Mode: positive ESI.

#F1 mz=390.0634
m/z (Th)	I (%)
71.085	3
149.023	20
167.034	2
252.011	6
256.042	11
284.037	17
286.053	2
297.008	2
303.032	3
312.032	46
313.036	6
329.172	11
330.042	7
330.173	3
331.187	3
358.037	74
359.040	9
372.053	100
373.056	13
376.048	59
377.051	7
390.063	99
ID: Ion C18H16NO7S+, likely [M+H]+ of C18H15NO7S; structure open. RT 5.1 min.
Fragment ions: 390.063: C18H16NO7S+ precursor; 376.048: C17H14NO7S+ loss of CH2; 372.053: C18H14NO6S+ loss of H2O; 358.037: C17H12NO6S+ loss of CH4O; 330.042: C16H12NO5S+ loss of C2H4O2; 312.032: C16H10NO4S+ loss of C2H6O3; 284.037: C15H10NO3S+; 256.042: C14H10NO2S+; 149.023: C8H5O3+

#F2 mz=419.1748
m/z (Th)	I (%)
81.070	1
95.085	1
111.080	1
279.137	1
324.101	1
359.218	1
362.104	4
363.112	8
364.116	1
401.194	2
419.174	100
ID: Neutral losses: C4H8 to 363.112. By mass alone: 111.080 C7H11O+, 95.085 C7H11+, 81.070 C6H9+. RT 5.1 min.

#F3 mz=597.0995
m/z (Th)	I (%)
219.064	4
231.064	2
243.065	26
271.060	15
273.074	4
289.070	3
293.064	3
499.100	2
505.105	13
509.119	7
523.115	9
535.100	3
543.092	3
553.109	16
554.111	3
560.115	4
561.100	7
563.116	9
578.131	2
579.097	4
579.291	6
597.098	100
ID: Ion C30H22NaO12+, likely [M+Na]+ of C30H22O12; structure open. Another ion of the same compound would help confirm this. RT 5.1 min.
Fragment ions: 597.098: C30H22NaO12+ precursor; 553.109: C29H22NaO10+ loss of CO2; 543.092: C29H19O11+ loss of CH3NaO; 535.100: C29H20NaO9+ loss of CH2O3; 509.119: C28H22NaO8+ loss of C2O4; 293.064: C14H13O7+; 289.070: C15H13O6+; 273.074: C15H13O5+; 271.060: C15H11O5+; 243.065: C14H11O4+; 231.064: C13H11O4+; 219.064: C12H11O4+

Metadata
Organism: Alternaria
MS platform: Q Exactive
Sample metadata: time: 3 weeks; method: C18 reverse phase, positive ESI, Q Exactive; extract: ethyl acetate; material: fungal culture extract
Data set: Chemical and Genetic Fungal Diversity
MassIVE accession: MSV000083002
